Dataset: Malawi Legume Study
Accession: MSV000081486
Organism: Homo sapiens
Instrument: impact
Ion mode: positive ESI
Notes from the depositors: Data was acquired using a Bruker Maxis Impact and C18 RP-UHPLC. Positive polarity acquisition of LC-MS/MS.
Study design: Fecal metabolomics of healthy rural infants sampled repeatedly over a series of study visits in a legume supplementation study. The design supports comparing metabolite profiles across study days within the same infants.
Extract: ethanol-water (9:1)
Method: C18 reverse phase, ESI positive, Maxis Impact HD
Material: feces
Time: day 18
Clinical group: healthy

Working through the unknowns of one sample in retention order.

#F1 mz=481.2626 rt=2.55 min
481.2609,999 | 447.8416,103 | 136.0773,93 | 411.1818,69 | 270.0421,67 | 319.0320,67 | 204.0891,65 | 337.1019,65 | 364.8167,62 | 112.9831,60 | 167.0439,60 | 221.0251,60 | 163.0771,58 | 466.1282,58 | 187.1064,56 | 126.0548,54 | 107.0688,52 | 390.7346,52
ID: The ion is C20H42NaO11+. This ion alone may not settle the call.

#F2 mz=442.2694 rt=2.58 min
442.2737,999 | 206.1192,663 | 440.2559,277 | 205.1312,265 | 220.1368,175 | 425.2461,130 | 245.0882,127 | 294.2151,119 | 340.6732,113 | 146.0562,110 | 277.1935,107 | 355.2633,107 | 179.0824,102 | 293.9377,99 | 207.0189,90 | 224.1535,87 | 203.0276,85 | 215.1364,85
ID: Tentative composition C25H36N3O4+. A better scan would help confirm this.

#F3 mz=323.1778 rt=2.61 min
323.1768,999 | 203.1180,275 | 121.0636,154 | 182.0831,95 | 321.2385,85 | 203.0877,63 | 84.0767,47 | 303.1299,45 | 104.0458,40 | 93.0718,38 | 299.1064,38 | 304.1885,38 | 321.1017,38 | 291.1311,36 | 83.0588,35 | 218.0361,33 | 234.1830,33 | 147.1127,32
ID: Candidate ion formulas, none certain: C20H23N2O2+ (score 0.08, explains 30%). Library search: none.
